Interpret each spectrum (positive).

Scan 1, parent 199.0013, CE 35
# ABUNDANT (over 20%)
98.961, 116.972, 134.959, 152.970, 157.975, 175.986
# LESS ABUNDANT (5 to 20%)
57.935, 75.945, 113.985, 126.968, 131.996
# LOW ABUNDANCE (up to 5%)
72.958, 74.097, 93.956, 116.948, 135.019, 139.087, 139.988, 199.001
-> Reads as inorganic or metal-containing ion. (p = 0.80). tR 9.1 min.

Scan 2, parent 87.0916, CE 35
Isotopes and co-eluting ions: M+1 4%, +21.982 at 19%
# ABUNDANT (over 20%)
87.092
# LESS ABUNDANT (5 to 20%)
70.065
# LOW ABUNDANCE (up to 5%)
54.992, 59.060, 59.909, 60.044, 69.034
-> Ion C4H11N2+, likely [M+H]+ of C4H10N2; structure open. A better scan would help confirm this. (p = 0.71). tR 9.1 min.
Peak assignments: 59.060: C2H7N2+ (loss of C2H4) | 70.065: C4H8N+ (loss of NH3) | 87.092: C4H11N2+ precursor

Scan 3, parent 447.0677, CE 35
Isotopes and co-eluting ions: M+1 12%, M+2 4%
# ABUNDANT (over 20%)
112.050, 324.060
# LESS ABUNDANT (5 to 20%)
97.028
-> [M+H]+ of C11H20N4O11P2; probably Cdp-ethanolamine, NCCOP(=O)(O)OP(=O)(O)OCC1OC(n2ccc(N)nc2=O)C(O)C1O or a near isomer. Likely class: Pyrimidine nucleotides. (p = 0.82). tR 9.2 min.
Chance of each structure for C11H20N4O11P2 [M+H]+: Cdp-ethanolamine, NCCOP(=O)(O)OP(=O)(O)OCC1OC(n2ccc(N)nc2=O)C(O)C1O: 0.49 | NCCOP(=O)(OCC1OC(n2ccc(N)nc2=O)C(O)C1O)OP(=O)(O)O: 0.04 | other: 0.47
Peak assignments: 97.028: C5H5O2+ | 112.050: C4H6N3O+ | 324.060: C9H15N3O8P+ (loss of C2H6NO3P)

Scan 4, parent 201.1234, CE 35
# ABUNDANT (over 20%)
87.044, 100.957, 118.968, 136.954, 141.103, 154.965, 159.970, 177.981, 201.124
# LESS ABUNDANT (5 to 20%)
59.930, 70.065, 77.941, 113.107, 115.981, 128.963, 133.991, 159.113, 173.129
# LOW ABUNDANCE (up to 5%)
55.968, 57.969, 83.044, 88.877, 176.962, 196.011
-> Ion formula probably C9H17N2O3+. Much of the strong signal is not assigned to this ion. The spectrum may be mixed. tR 9.4 min.

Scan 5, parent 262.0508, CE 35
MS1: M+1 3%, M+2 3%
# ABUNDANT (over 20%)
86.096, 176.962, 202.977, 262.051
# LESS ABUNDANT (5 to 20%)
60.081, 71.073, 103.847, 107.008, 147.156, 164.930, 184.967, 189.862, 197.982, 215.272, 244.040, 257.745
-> Precursor loses C3H9N to 202.977. Ranked ion formulas (unconfirmed): C6H17NO6PS+ (score 0.66, explains 68%); C11H13NNaO3S+ (score 0.09, explains 64%). If C6H17NO6PS+: fragment formulas: 244.040 C6H15NO5PS+, 202.977 C3H8O6PS+, 184.967 C3H6O5PS+, 176.962 CH6O6PS+, 86.096 C5H12N+, 60.081 C3H10N+. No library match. tR 9.3 min.

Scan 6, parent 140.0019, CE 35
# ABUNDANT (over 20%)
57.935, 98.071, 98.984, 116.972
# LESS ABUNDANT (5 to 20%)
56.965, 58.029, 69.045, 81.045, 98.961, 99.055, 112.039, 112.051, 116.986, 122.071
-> Reads as inorganic or metal-containing ion. A better scan would help confirm this. (p = 0.78) The spectrum may be mixed. tR 9.3 min.

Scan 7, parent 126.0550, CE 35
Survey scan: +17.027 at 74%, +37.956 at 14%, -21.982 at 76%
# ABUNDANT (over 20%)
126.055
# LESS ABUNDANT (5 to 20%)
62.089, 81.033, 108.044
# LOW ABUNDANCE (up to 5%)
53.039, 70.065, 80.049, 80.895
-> Ion C6H8NO2+, likely [M+H]+ of C6H7NO2; structure open. (p = 0.81). tR 9.5 min.
Chance of each structure for C6H7NO2 [M+H]+: 3-aminobenzene-1,2-diol, Nc1cccc(O)c1O: 0.11 | aminohydroquinone, Nc1cc(O)ccc1O: 0.04 | 6-(hydroxymethyl)pyridin-3-ol, OCc1ccc(O)cn1: 0.04 | other: 0.81
Peak assignments: 53.039: C4H5+ (loss of C2H3NO2) | 70.065: C4H8N+ (loss of C2O2) | 80.049: C5H6N+ (loss of CH2O2) | 81.033: C5H5O+ (loss of CH3NO) | 108.044: C6H6NO+ (loss of H2O) | 126.055: C6H8NO2+ precursor

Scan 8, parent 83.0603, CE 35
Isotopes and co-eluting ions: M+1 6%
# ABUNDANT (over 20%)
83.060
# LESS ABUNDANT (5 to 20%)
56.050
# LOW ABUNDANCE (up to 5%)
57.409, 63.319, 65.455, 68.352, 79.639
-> Composition C4H7N2+; not identified further. A better scan would help confirm this. tR 9.1 min.

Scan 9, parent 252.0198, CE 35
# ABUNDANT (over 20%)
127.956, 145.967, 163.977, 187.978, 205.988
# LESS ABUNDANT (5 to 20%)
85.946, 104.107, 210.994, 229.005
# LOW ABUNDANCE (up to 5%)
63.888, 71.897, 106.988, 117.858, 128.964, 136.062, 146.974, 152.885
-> Reads as inorganic or metal-containing ion. (p = 0.80). tR 9.6 min.

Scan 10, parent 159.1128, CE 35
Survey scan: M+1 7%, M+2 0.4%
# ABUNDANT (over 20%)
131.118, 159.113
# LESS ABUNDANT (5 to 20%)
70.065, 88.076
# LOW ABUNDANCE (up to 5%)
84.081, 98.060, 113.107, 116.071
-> [M+H]+ of C7H14N2O2, probably 4-(2-hydroxyethyl)piperazine-1-carbaldehyde, O=CN1CCN(CCO)CC1. Likely class: Diazinanes. (p = 0.74). tR 9.6 min.
Chance of each structure for C7H14N2O2 [M+H]+: 4-(2-hydroxyethyl)piperazine-1-carbaldehyde, O=CN1CCN(CCO)CC1: 0.74 | 1-(2-hydroxyethyl)-3-methylpiperazin-2-one, CC1NCCN(CCO)C1=O: 0.03 | other: 0.23
Peak assignments: 70.065: C4H8N+ (loss of C3H7NO2) | 88.076: C4H10NO+ (loss of C3H5NO) | 113.107: C6H13N2+ (loss of CH2O2) | 131.118: C6H15N2O+ (loss of CO) | 159.113: C7H15N2O2+ precursor

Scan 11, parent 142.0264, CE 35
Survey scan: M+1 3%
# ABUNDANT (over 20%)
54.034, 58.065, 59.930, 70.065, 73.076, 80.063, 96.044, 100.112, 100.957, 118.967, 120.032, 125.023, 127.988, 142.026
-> Reads as inorganic or metal-containing ion. (p = 0.80). tR 9.1 min.

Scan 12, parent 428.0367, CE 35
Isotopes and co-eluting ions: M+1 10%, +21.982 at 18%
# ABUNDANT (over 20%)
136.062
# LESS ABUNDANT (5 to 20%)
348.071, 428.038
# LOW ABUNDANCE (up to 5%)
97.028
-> [M+H]+ of C10H15N5O10P2; best candidate, uncertain: Adenosine 5'-diphosphate, Nc1ncnc2c1ncn2C1OC(COP(=O)(O)OP(=O)(O)O)C(O)C1O. Likely class: Purine nucleotides. (p = 0.61). tR 9.2 min.
Chance of each structure for C10H15N5O10P2 [M+H]+: Adenosine 5'-diphosphate, Nc1ncnc2c1ncn2C1OC(COP(=O)(O)OP(=O)(O)O)C(O)C1O: 0.61 | Adenosine 3',5'-diphosphate, Nc1ncnc2c1ncn2C1OC(COP(=O)(O)O)C(OP(=O)(O)O)C1O: 0.05 | other: 0.34
Peak assignments: 97.028: C5H5O2+ | 136.062: C5H6N5+ | 348.071: C10H15N5O7P+ (loss of HPO3) | 428.038: C10H16N5O10P2+ precursor

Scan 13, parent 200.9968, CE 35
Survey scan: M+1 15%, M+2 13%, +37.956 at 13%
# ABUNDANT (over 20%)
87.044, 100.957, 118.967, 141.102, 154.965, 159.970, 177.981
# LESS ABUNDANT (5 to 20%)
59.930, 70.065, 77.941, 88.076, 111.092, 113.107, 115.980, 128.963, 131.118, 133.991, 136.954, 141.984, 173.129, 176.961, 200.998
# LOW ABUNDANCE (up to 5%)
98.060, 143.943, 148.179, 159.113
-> Reads as inorganic or metal-containing ion. (p = 0.80). tR 9.2 min.

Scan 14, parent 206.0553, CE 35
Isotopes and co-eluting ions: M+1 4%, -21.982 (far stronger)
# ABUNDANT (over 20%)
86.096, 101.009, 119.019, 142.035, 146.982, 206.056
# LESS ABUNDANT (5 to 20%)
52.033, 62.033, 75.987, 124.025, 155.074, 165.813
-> [M+Na]+ of C5H14NO4P, probably Phosphocholine, C[N+](C)(C)CCOP(=O)([O-])O. Likely class: Organic phosphoric acids and derivatives. (p = 0.81). tR 9.3 min.
Chance of each structure for C5H14NO4P [M+Na]+: Phosphocholine, C[N+](C)(C)CCOP(=O)([O-])O: 0.81 | other: 0.19
Peak assignments: 86.096: C5H12N+ (loss of H2NaO4P) | 146.982: C2H5NaO4P+ (loss of C3H9N) | 206.056: C5H14NNaO4P+ precursor

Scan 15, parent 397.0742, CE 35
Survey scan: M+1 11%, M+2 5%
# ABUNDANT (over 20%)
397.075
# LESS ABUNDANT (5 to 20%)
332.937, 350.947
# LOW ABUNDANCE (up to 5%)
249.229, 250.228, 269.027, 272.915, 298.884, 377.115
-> Composition C12H22KO12+; not identified further. Another ion of the same compound would help confirm this. tR 9.1 min.

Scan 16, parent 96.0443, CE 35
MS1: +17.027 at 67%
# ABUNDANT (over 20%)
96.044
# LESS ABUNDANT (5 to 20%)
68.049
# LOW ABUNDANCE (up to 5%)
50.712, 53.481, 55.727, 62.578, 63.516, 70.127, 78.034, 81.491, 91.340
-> Composition C5H6NO+; not identified further. Possibly formed in the source. tR 9.5 min.

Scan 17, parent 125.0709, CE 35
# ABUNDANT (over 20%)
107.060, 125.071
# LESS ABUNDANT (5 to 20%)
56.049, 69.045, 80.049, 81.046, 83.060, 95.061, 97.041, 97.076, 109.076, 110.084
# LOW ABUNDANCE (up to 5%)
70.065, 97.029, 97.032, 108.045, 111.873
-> Ion C6H9N2O+, likely [M+H]+ of C6H8N2O; structure open. (p = 0.85) The spectrum may be mixed. tR 9.6 min.
Chance of each structure for C6H8N2O [M+H]+: 2,4-diaminophenol, Nc1ccc(O)c(N)c1: 0.32 | CC(O)c1cnccn1: 0.03 | other: 0.65
Peak assignments: 56.049: C3H6N+ (loss of C3H3NO) | 69.045: C3H5N2+ (loss of C3H4O) | 70.065: C4H8N+ (loss of C2HNO) | 80.049: C5H6N+ (loss of CH3NO) | 83.060: C4H7N2+ (loss of C2H2O) | 95.061: C5H7N2+ (loss of CH2O) | 97.076: C5H9N2+ (loss of CO) | 107.060: C6H7N2+ (loss of H2O) | 108.045: C6H6NO+ (loss of NH3) | 125.071: C6H9N2O+ precursor

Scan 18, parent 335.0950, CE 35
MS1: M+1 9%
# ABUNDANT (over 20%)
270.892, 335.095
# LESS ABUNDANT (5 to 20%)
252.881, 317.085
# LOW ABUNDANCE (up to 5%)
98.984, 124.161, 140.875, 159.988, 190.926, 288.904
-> Ion C11H20NaO10+, likely [M+Na]+ of C11H20O10; structure open. tR 9.1 min.

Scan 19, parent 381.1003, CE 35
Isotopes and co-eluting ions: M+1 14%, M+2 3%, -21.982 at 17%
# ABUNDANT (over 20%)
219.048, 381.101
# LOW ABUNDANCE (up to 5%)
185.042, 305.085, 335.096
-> Tentatively Lactobionic acid, O=C(O)C(O)C(O)C(OC1OC(CO)C(O)C(O)C1O)C(O)CO or a related isomer (C12H22O12, [M+Na]+). (p = 0.51). tR 9.1 min.
Chance of each structure for C12H22O12 [M+Na]+: Lactobionic acid, O=C(O)C(O)C(O)C(OC1OC(CO)C(O)C(O)C1O)C(O)CO: 0.51 | melibionic acid, O=C(O)C(O)C(O)C(O)C(O)COC1OC(CO)C(O)C(O)C1O: 0.05 | other: 0.44
Peak assignments: 185.042: C6H10NaO5+ (loss of C6H12O7) | 219.048: C6H12NaO7+ (loss of C6H10O5) | 335.096: C11H20NaO10+ (loss of CH2O2) | 381.101: C12H22NaO12+ precursor

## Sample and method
Species: Homo sapiens
Instrument: Thermo Orbitrap Fusion Lumos Tribrid
This injection: method: HILIC positive mode; clinical group: leukemia; material: pre-infusion CD19 CAR-T cells; outcome: Long term responders; sample source: CAR-T cells
Title: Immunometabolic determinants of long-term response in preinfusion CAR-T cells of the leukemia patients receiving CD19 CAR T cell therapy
